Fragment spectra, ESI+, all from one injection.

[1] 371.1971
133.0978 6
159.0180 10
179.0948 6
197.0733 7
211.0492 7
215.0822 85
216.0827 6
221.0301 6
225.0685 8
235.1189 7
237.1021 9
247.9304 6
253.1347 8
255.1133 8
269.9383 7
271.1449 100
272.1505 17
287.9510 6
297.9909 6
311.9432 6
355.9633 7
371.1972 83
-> Ion formula probably C21H27N2O4+. A better scan would help confirm this. Confidence 0.83. Retention 4.2 min.

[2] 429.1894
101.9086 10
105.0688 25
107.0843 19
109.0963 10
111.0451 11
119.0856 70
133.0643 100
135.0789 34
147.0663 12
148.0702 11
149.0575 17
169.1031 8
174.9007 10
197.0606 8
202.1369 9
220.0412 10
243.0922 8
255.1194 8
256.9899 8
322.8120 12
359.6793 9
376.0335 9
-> Ion formula probably C24H29O7+. Confidence 0.53. Retention 4.1 min.

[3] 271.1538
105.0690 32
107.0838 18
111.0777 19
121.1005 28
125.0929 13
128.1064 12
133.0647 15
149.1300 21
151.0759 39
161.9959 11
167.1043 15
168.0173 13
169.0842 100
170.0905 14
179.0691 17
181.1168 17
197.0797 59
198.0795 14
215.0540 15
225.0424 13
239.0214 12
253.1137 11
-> C14H23O5+; most likely C14H22O5 as [M+H]+. No structure assigned. Confidence 0.71. Retention 3.6 min.
Possible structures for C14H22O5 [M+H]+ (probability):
- diethyl 5-oxocyclooctane-1,1-dicarboxylate, CCOC(=O)C1(C(=O)OCC)CCCC(=O)CCC1 14%
- C=CC1CC(C(=O)OCC)(C(=O)OCC)CC1(C)O 3%
- CC(C)(C)OC(=O)C1CC2(CCC(CC(=O)O)O2)C1 3%
- diethyl 2-(3-oxobutyl)-2-prop-2-enylpropanedioate, C=CCC(CCC(C)=O)(C(=O)OCC)C(=O)OCC 3%
- other 77%

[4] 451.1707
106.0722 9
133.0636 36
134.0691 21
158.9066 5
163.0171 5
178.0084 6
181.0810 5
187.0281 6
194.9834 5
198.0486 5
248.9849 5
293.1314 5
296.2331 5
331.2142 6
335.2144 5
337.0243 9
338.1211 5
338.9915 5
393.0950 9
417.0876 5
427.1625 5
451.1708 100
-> The ion is C24H28NaO7+. Another ion of the same compound would help confirm this. Retention 4.1 min.

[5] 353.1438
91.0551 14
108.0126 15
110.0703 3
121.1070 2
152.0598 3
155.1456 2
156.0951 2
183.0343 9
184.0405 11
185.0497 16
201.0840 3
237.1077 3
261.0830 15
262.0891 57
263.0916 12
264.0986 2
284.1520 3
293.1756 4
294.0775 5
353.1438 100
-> Likely Benzyltriphenylphosphonium, c1ccc(C[P+](c2ccccc2)(c2ccccc2)c2ccccc2)cc1 or a close isomer (C25H22P, [M]+). Likely class: Benzene and substituted derivatives. Confidence 0.87. Retention 3.9 min.
Possible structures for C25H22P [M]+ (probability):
- Benzyltriphenylphosphonium, c1ccc(C[P+](c2ccccc2)(c2ccccc2)c2ccccc2)cc1 43%
- other 57%

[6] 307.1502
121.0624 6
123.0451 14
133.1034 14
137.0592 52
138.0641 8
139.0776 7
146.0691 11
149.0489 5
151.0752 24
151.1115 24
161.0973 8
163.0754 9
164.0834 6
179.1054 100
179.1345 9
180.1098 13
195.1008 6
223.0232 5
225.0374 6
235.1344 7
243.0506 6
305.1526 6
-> Ion formula probably C15H24NaO5+. A better scan would help confirm this. Confidence 0.70. Retention 3.5 min.

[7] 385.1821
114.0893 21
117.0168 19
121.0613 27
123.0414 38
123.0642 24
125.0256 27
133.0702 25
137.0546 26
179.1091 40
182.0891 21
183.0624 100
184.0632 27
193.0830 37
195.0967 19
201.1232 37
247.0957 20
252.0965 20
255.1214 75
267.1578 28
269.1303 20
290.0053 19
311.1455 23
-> Ion formula probably C19H29O8+. A better scan would help confirm this. Much of the strong signal is not assigned to this ion. Retention 3.0 min.

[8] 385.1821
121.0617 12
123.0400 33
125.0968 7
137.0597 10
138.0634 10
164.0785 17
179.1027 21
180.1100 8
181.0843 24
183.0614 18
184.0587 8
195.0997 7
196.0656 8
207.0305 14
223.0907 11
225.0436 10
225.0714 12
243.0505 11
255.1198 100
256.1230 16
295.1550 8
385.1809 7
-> [M+H]+ of C19H28O8; a weak lead is Artesunate, CC1CCC2C(C)C(OC(=O)CCC(=O)O)OC3OC4(C)CCC1C32OO4 or something close to it. Much of the strong signal is not assigned to this ion. Retention 3.5 min.

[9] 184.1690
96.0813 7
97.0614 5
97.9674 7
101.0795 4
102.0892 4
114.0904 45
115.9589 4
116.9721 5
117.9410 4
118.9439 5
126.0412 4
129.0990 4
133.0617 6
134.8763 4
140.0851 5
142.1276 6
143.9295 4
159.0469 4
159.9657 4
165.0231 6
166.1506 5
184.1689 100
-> C11H22NO+; most likely C11H21NO as [M+H]+. No structure assigned. Retention 3.8 min.

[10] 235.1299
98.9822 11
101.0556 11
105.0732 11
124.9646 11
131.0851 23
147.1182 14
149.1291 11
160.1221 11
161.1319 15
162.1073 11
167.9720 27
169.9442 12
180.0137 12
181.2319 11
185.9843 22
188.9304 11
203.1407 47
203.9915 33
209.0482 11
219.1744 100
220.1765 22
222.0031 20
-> Losses from the precursor: C3H2O3 to 149.1291. Retention 4.5 min.

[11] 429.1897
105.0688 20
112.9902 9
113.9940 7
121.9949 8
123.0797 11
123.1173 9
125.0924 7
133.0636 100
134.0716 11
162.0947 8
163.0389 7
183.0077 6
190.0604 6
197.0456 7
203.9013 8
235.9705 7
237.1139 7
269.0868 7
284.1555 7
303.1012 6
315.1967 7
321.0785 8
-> Ion formula probably C24H29O7+. Confidence 0.55. Retention 3.8 min.

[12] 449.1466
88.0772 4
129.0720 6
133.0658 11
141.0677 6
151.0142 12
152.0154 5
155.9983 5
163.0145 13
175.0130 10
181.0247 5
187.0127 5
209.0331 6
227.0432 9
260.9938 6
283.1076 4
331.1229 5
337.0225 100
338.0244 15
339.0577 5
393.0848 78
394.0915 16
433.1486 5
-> Losses from the precursor: C4H8 to 393.0848. Ion formula probably C19H31O8P2+. A better scan would help confirm this. Confidence 0.71. Retention 4.1 min.
Possible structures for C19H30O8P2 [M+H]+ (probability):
- CC(C)(C)c1ccc(OP2(=O)OCC3(COP(=O)(O)OC3)CO2)c(C(C)(C)C)c1 32%
- other 68%

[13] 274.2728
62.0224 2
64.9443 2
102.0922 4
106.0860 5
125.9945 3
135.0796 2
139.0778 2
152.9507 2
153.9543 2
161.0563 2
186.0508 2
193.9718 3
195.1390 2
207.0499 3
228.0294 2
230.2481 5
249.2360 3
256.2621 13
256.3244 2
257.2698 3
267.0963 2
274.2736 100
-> Losses from the precursor: H2O to 256.2621. Ion formula probably C16H36NO2+. Retention 4.1 min.

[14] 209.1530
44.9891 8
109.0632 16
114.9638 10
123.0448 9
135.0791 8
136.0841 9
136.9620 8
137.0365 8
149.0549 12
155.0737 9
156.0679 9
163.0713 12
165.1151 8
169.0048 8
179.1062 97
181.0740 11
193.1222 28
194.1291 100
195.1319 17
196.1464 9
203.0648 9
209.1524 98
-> C13H21O2+; most likely C13H20O2 as [M+H]+. No structure assigned. Confidence 0.76. Retention 4.3 min.

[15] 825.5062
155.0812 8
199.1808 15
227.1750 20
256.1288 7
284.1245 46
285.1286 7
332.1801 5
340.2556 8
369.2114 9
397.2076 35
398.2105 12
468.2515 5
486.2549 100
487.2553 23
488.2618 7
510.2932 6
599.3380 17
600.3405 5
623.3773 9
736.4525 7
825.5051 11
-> Ion formula probably C39H69N8O11+. Confidence 0.76. Retention 2.9 min.

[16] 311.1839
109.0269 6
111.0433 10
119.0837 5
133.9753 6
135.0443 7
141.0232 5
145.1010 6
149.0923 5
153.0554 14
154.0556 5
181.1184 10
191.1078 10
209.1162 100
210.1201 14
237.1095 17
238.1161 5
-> C17H27O5+; most likely C17H26O5 as [M+H]+. No structure assigned. A better scan would help confirm this. Confidence 0.75. Retention 4.4 min.

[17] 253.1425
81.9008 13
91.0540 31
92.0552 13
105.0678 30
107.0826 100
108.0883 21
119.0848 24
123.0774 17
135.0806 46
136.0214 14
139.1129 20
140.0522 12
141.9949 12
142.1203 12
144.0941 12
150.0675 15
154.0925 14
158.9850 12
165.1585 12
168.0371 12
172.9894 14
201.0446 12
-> Ion formula probably C14H21O4+. Much of the strong signal is not assigned to this ion. Retention 3.2 min.

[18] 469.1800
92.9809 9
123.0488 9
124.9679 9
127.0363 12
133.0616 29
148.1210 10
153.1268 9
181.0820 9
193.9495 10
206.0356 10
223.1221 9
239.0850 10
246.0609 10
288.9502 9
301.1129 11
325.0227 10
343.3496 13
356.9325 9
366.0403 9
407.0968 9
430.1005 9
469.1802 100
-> Ion formula probably C24H30NaO8+. A better scan would help confirm this. Retention 4.2 min.

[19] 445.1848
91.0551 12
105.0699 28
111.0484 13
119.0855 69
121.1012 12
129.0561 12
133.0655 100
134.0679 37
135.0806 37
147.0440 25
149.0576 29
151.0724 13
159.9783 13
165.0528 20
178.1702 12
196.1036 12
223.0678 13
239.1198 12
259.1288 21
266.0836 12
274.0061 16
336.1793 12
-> Ion formula probably C24H29O8+. Retention 3.7 min.

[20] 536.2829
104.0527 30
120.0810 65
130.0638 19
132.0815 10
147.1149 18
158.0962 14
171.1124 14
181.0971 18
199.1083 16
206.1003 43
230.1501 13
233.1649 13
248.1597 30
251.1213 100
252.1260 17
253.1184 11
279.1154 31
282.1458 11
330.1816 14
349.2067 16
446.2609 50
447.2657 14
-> Small ions: 158.0962 C11H12N+, 120.0810 C8H10N+. Commonly read as 120.0810 (phenylalanine immonium), though other structures fit. Retention 2.8 min.

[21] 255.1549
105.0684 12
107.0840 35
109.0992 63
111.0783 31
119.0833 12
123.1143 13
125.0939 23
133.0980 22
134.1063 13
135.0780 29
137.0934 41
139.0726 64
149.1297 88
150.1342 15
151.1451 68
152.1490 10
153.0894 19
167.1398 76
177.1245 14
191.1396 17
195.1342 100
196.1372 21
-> Losses from the precursor: C2H4O2 to 195.1342, CH2O2 + H2O to 191.1396. Ion formula probably C12H24NaO4+. A better scan would help confirm this. Confidence 0.73. Retention 3.9 min.

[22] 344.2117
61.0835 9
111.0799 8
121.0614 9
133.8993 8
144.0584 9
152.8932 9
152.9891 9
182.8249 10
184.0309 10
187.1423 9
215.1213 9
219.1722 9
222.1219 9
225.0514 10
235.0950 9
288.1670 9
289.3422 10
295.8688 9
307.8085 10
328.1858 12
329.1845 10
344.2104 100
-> The ion is C23H26N3+. A better scan would help confirm this. Retention 4.2 min.

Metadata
Sample origin: Homo sapiens
Acquired on: maXis
Method: organic extract, maXis
Material: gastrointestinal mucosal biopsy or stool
Data set: Human dataset
Tags: Human, Gastrointestinal tract
MassIVE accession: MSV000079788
